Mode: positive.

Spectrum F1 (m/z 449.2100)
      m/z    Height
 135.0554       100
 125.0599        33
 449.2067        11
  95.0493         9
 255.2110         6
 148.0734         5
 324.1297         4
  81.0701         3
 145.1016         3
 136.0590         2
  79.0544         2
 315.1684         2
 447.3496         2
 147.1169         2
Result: Low-mass fragments fit 125.0599 C7H9O2+, 95.0493 C6H7O+. Observed at 259 s.

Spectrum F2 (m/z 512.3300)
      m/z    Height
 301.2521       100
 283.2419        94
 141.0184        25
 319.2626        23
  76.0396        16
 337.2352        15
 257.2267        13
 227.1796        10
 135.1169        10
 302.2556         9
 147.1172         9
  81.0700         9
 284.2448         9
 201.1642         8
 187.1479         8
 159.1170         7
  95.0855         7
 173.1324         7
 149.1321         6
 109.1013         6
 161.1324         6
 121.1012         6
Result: Low-mass fragments fit 173.1324 C13H17+, 161.1324 C12H17+, 159.1170 C12H15+, 149.1321 C11H17+, 147.1172 C11H15+, 135.1169 C10H15+, 121.1012 C9H13+, 109.1013 C8H13+, 95.0855 C7H11+, 81.0700 C6H9+, 76.0396 C2H6NO2+. Observed at 258 s.

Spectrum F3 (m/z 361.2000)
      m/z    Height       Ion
 361.1997       100 C21H29O5+ (precursor)
 277.1435        32 C16H21O4+
  57.0706        28   C4H9+
 343.1917        26 C21H27O4+
 315.1971        24 C20H27O3+
 259.1328        24 C16H19O3+
 231.1395        23
  85.0651        22  C5H9O+
  69.0341        13  C4H5O+
  83.0495        13  C5H7O+
 325.2163        12
  81.0703        11   C6H9+
 133.1011        10 C10H13+
 305.1746        10 C18H25O4+
 130.0504         9
  95.0858         9  C7H11+
 145.1014         8 C11H13+
 291.1237         8 C16H19O5+
 109.1011         8  C8H13+
 119.0857         7  C9H11+
  67.0548         7   C5H7+
 235.1326         7 C14H19O3+
Result: [M+H]+ of C21H28O5; best candidate, uncertain: Tricyclodehydroisohumulone, C=C(C)C1CC23C(O)=C(C(=O)CC(C)C)C(=O)C2(O)C(=O)CC3C1(C)C. Observed at 278 s.
Candidates for C21H28O5 [M+H]+, with the chance of each: Tricyclodehydroisohumulone, C=C(C)C1CC23C(O)=C(C(=O)CC(C)C)C(=O)C2(O)C(=O)CC3C1(C)C: 0.53 | not listed: 0.47

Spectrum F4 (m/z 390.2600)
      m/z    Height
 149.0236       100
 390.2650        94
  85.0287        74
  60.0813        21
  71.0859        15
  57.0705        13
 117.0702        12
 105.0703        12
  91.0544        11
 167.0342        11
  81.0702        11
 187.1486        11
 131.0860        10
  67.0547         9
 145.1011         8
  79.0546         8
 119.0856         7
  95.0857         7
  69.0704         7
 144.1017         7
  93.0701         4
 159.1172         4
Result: Low-mass fragments fit 145.1011 C11H13+, 131.0860 C10H11+, 119.0856 C9H11+, 117.0702 C9H9+, 105.0703 C8H9+, 95.0857 C7H11+, 91.0544 C7H7+, 85.0287 C4H5O2+, 81.0702 C6H9+, 79.0546 C6H7+, 71.0859 C5H11+, 69.0704 C5H9+, 67.0547 C5H7+, 60.0813 C3H10N+, 57.0705 C4H9+. Possible markers: 85.0287 (the acylcarnitine marker). Observed at 271 s.

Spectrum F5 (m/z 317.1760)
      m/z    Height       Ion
 317.1750       100 C19H25O4+ (precursor)
 179.0706        92 C10H11O3+
 219.1019        25 C13H15O3+
 133.0650        15  C9H9O+
  81.0703         9   C6H9+
 175.1120         7 C12H15O+
 299.1642         7 C19H23O3+
  69.0703         6   C5H9+
 161.0599         6 C10H9O2+
 109.1015         6  C8H13+
 151.0758         6 C9H11O2+
  85.0285         6 C4H5O2+
 162.0677         5
 119.0857         5  C9H11+
  95.0857         5  C7H11+
  97.1014         4  C7H13+
 147.0806         4 C10H11O+
 139.1120         3
 121.1013         2
 123.1169         2
 105.0698         2
  93.0701         2
Result: C19H25O4+; most likely C19H24O4 as [M+H]+. No structure assigned. Observed at 280 s.

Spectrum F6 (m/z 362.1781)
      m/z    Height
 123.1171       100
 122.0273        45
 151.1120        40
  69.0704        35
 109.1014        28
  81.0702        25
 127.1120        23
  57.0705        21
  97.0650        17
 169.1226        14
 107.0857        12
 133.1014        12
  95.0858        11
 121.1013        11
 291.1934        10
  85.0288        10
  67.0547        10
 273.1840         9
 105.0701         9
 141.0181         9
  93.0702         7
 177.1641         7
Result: Ranked ion formulas (unconfirmed): C20H28NO3S+ 0.24. Low-mass fragments fit 169.1226 C10H17O2+, 151.1120 C10H15O+, 133.1014 C10H13+, 127.1120 C8H15O+, 123.1171 C9H15+, 121.1013 C9H13+, 109.1014 C8H13+, 107.0857 C8H11+, 105.0701 C8H9+, 97.0650 C6H9O+, 95.0858 C7H11+, 93.0702 C7H9+, 85.0288 C4H5O2+, 81.0702 C6H9+, 69.0704 C5H9+, 67.0547 C5H7+, 57.0705 C4H9+. Observed at 215 s.

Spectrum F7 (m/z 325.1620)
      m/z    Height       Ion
 325.1623       100 C15H26NaO6+ (precursor)
 289.1795        24
 271.1692        17
 307.1899        11
  81.0702        10   C6H9+
  95.0857         8  C7H11+
  93.0700         7   C7H9+
 225.1641         7
 261.1846         7
 133.1013         6 C10H13+
 130.0502         6
 145.1015         6 C11H13+
 243.1744         6
 107.0856         6  C8H11+
 121.1010         6  C9H13+
 123.0805         5 C8H11O+
 253.1583         5
 191.1064         5 C12H15O2+
  85.0286         5 C4H5O2+
 119.0855         5  C9H11+
 109.1011         4  C8H13+
 147.1171         4 C11H15+
Result: Tentative composition C15H26NaO6+. This ion alone may not settle the call. Observed at 241 s.

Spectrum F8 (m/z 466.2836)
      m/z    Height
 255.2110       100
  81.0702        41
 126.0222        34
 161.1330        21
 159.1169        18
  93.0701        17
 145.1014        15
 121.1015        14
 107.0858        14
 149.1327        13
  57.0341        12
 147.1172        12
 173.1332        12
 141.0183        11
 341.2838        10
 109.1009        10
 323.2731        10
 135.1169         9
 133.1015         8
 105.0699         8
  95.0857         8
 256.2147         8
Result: Low-mass fragments fit 173.1332 C13H17+, 161.1330 C12H17+, 159.1169 C12H15+, 149.1327 C11H17+, 147.1172 C11H15+, 145.1014 C11H13+, 135.1169 C10H15+, 133.1015 C10H13+, 121.1015 C9H13+, 109.1009 C8H13+, 107.0858 C8H11+, 105.0699 C8H9+, 95.0857 C7H11+, 93.0701 C7H9+, 81.0702 C6H9+, 57.0341 C3H5O+. Observed at 289 s.

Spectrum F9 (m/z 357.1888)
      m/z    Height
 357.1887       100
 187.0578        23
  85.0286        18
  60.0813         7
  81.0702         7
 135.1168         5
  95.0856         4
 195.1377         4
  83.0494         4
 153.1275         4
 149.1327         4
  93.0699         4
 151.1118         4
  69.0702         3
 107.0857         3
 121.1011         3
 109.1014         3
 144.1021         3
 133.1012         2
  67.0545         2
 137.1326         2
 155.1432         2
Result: Low-mass fragments fit 155.1432 C10H19O+, 153.1275 C10H17O+, 151.1118 C10H15O+, 149.1327 C11H17+, 144.1021 C7H14NO2+, 137.1326 C10H17+, 135.1168 C10H15+, 133.1012 C10H13+, 121.1011 C9H13+, 109.1014 C8H13+, 107.0857 C8H11+, 95.0856 C7H11+, 93.0699 C7H9+, 85.0286 C4H5O2+, 83.0494 C5H7O+, 81.0702 C6H9+, 69.0702 C5H9+, 67.0545 C5H7+, 60.0813 C3H10N+. Possible markers: 85.0286 (the acylcarnitine marker). Observed at 243 s.

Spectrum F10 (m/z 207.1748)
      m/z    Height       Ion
  84.9600       100
 189.1640        59 C14H21+
 207.1747        51 C14H23O+ (precursor)
 143.9971        38
 133.1014        28 C10H13+
 147.1171        27 C11H15+
 119.0858        26  C9H11+
 102.9705        24
  95.0857        22  C7H11+
  81.0702        21   C6H9+
 109.1014        20  C8H13+
 107.0857        18  C8H11+
 105.0701        16   C8H9+
  93.0701        16   C7H9+
 147.0807        16
 131.0494        15
 125.9864        15
  91.0544        15   C7H7+
  67.0547        14   C5H7+
 123.1170        12  C9H15+
 121.1014        11  C9H13+
 161.1331        11 C12H17+
Result: The ion is C14H23O+. Possibly formed in the source. Observed at 228 s.

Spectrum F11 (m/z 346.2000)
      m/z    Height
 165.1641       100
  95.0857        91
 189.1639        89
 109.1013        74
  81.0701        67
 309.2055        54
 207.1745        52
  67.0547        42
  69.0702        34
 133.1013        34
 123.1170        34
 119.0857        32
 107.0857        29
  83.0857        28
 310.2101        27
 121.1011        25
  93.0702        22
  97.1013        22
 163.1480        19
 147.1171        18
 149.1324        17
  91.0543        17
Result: Ranked ion formulas (unconfirmed): C20H28NO4+ 0.36. Low-mass fragments fit 165.1641 C12H21+, 163.1480 C12H19+, 149.1324 C11H17+, 147.1171 C11H15+, 133.1013 C10H13+, 123.1170 C9H15+, 121.1011 C9H13+, 119.0857 C9H11+, 109.1013 C8H13+, 107.0857 C8H11+, 97.1013 C7H13+, 95.0857 C7H11+, 93.0702 C7H9+, 91.0543 C7H7+, 83.0857 C6H11+, 81.0701 C6H9+, 69.0702 C5H9+, 67.0547 C5H7+. Possible markers: 91.0543 (benzyl or tropylium). Observed at 263 s.

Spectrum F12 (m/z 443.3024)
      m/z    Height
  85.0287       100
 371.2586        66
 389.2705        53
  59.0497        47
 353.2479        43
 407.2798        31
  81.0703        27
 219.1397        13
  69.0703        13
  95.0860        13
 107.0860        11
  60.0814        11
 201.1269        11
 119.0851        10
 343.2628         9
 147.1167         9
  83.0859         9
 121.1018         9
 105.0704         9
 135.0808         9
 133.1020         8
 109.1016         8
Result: Ranked ion formulas (unconfirmed): C25H39N4O3+ 0.37. Precursor loses 3 H2O to 389.2705. Low-mass fragments fit 147.1167 C11H15+, 135.0808 C9H11O+, 133.1020 C10H13+, 121.1018 C9H13+, 119.0851 C9H11+, 109.1016 C8H13+, 107.0860 C8H11+, 105.0704 C8H9+, 95.0860 C7H11+, 85.0287 C4H5O2+, 83.0859 C6H11+, 81.0703 C6H9+, 69.0703 C5H9+, 60.0814 C3H10N+, 59.0497 C3H7O+. Possible markers: 85.0287 (the acylcarnitine marker). Observed at 287 s.

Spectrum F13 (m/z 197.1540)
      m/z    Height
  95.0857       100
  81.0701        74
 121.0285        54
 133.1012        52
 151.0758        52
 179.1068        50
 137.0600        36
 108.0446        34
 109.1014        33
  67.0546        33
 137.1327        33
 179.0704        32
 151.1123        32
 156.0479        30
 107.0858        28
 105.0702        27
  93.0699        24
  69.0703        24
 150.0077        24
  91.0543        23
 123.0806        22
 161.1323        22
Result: Precursor loses 2 H2O to 161.1323, C2H6O to 151.1123, C2H4O2 to 137.1327. Low-mass fragments fit 151.1123 C10H15O+, 137.1327 C10H17+, 123.0806 C8H11O+, 109.1014 C8H13+, 107.0858 C8H11+, 95.0857 C7H11+, 93.0699 C7H9+, 81.0701 C6H9+, 69.0703 C5H9+, 67.0546 C5H7+. Observed at 257 s.

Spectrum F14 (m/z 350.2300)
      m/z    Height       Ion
  85.0286       100 C4H5O2+
 161.1327        19 C12H17+
 291.1587        17
 350.2338        16 C18H33NNaO4+ (precursor)
 119.0856         7  C9H11+
 105.0701         7   C8H9+
 189.1278         7 C13H17O+
 133.1013         6 C10H13+
  95.0855         5  C7H11+
  93.0700         5   C7H9+
 147.0808         5 C10H11O+
  60.0813         5 C3H10N+
  81.0701         4   C6H9+
 171.0652         4
 125.0598         4
 107.0857         3
  83.0857         3
 121.1012         3
  79.0545         3
  69.0704         3
 144.1025         3
  91.0540         2
Result: C18H33NNaO4+; most likely C18H33NO4 as [M+Na]+. No structure assigned. Class: Fatty Acyls. A better scan would help confirm this. Observed at 240 s.

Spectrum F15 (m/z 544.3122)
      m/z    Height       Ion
 315.2320       100 C21H31O2+
 297.2211        87 C21H29O+
 231.1416        27
 279.2109        23 C21H27+
 255.2109        22 C19H27+
 141.0185        22 C6H5O4+
 333.2416        17 C21H33O3+
 135.1170        15 C10H15+
 285.2216        15 C20H29O+
 351.2542        15 C21H35O4+
  85.0287        15 C4H5O2+
 153.1277        10 C10H17O+
  81.0701         9   C6H9+
 159.1172         8 C12H15+
 147.1167         8 C11H15+
 248.1691         8
 145.1011         8 C11H13+
 107.0856         8  C8H11+
 109.1014         8  C8H13+
 367.2825         7
 269.2264         7 C20H29+
 121.1018         7  C9H13+
Result: C27H46NO10+; most likely C27H42O10 as [M+NH4]+. No structure assigned. Class: Steroids and steroid derivatives. Observed at 215 s.

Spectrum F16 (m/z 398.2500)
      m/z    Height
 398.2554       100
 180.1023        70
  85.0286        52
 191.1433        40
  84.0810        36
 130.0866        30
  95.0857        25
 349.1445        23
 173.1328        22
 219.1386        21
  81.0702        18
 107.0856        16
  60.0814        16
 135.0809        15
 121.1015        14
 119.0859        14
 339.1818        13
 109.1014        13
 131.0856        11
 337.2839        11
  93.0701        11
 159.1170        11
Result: Low-mass fragments fit 173.1328 C13H17+, 159.1170 C12H15+, 135.0809 C9H11O+, 131.0856 C10H11+, 130.0866 C6H12NO2+, 121.1015 C9H13+, 119.0859 C9H11+, 109.1014 C8H13+, 107.0856 C8H11+, 95.0857 C7H11+, 93.0701 C7H9+, 85.0286 C4H5O2+, 84.0810 C5H10N+, 81.0702 C6H9+, 60.0814 C3H10N+. Possible markers: 85.0286 (the acylcarnitine marker), 84.0810 (lysine or pipecolate immonium). Observed at 229 s.

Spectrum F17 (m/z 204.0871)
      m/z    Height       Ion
 138.0552       100 C7H8NO2+
 126.0552        57 C6H8NO2+
  84.0447        30 C4H6NO+
 144.0658        29 C6H10NO3+
 168.0659        12 C8H10NO3+
 164.0710        11
  98.0603         8 C5H8NO+
 107.0858         7
  96.0446         7 C5H6NO+
 159.1169         6
 204.0871         6 C8H14NO5+ (precursor)
 186.0764         6 C8H12NO4+
 145.1015         5
 158.1179         5
 121.1015         5
  56.0501         5  C3H6N+
  95.0857         5  C7H11+
  86.0967         5 C5H12N+
 123.0805         4
  93.0700         4
  97.0285         4
  81.0701         4
Result: [M+H-H2O]+ of C8H15NO6; probably N-acetylglucosamine, CC(=O)NC1C(O)OC(CO)C(O)C1O or a near isomer. Class: Organooxygen compounds. Observed at 226 s.
Candidates for C8H15NO6 [M+H-H2O]+, with the chance of each: N-acetylglucosamine, CC(=O)NC1C(O)OC(CO)C(O)C1O: 0.44 | N-Acetyl-D-Mannosamine, CC(=O)NC(C=O)C(O)C(O)C(O)CO: 0.05 | not listed: 0.51

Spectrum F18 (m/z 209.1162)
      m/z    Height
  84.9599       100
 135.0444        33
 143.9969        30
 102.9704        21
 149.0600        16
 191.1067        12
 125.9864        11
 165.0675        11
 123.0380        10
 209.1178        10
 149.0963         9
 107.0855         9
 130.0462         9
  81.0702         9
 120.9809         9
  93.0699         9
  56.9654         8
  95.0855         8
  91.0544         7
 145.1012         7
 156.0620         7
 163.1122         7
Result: Tentative composition C12H17O3+. A better scan would help confirm this. Much of the strong signal is not assigned to this ion. Observed at 263 s.

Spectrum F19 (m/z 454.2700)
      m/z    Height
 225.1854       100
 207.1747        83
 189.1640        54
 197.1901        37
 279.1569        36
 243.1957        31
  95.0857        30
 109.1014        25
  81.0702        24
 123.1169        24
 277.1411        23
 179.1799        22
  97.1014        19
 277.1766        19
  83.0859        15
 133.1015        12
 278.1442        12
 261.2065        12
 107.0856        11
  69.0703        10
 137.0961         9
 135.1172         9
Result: Low-mass fragments fit 135.1172 C10H15+, 133.1015 C10H13+, 123.1169 C9H15+, 109.1014 C8H13+, 107.0856 C8H11+, 97.1014 C7H13+, 95.0857 C7H11+, 83.0859 C6H11+, 81.0702 C6H9+, 69.0703 C5H9+. Observed at 218 s.

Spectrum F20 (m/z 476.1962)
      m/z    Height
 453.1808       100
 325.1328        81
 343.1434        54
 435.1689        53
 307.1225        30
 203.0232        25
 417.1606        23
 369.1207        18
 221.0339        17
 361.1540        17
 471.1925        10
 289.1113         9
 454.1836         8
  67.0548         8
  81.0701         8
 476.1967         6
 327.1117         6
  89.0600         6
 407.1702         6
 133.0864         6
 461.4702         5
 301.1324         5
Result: Low-mass fragments fit 133.0864 C6H13O3+, 89.0600 C4H9O2+, 81.0701 C6H9+, 67.0548 C5H7+. Observed at 279 s.

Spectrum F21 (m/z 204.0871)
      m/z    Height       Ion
 164.0708       100
 126.0551        93 C6H8NO2+
 138.0553        92 C7H8NO2+
  86.0967        51 C5H12N+
  84.0446        45 C4H6NO+
  56.0501        45  C3H6N+
 144.0657        36 C6H10NO3+
 158.1182        34
  83.0608        29
 113.9637        26
 107.0858        23
  81.0702        23   C6H9+
  91.0544        20   C7H7+
 123.0808        19
 162.0558        18
 121.1015        17
 149.0964        17
 168.0658        16 C8H10NO3+
 131.9745        15
  85.0287        14 C4H5O2+
 161.0422        14
 118.0654        12
Result: The ion is C8H14NO5+. Observed at 287 s.
Candidates, with the chance of each: N-Acetyl-D-Mannosamine, CC(=O)NC(C=O)C(O)C(O)C(O)CO as [M+H-H2O]+: 0.10 | N-acetylglucosamine, CC(=O)NC1C(O)OC(CO)C(O)C1O as [M+H-H2O]+: 0.08 | 2-Acetamidoglucal, CC(=O)NC1=COC(CO)C(O)C1O as [M+H]+: 0.04 | not listed: 0.78

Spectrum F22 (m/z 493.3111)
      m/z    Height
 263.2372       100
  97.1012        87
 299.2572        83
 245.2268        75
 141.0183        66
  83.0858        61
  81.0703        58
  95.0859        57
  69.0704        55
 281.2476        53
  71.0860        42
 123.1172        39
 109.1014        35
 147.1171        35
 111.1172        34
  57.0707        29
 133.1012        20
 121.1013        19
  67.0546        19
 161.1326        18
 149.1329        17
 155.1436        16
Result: Ranked ion formulas (unconfirmed): C27H45N2O4S+ 0.09; C25H50O5PS+ 0.08. Low-mass fragments fit 161.1326 C12H17+, 155.1436 C10H19O+, 149.1329 C11H17+, 147.1171 C11H15+, 133.1012 C10H13+, 123.1172 C9H15+, 121.1013 C9H13+, 111.1172 C8H15+, 109.1014 C8H13+, 97.1012 C7H13+, 95.0859 C7H11+, 83.0858 C6H11+, 81.0703 C6H9+, 71.0860 C5H11+, 69.0704 C5H9+, 67.0546 C5H7+, 57.0707 C4H9+. Observed at 273 s.

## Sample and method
Sample origin: Homo sapiens
Mass spectrometer: Q Exactive
Material: urine
Method: C18 positive ESI, Q Exactive
Clinical group: healthy
Extract: methanol
Project: Amerindians UrbanizationGradient
MassIVE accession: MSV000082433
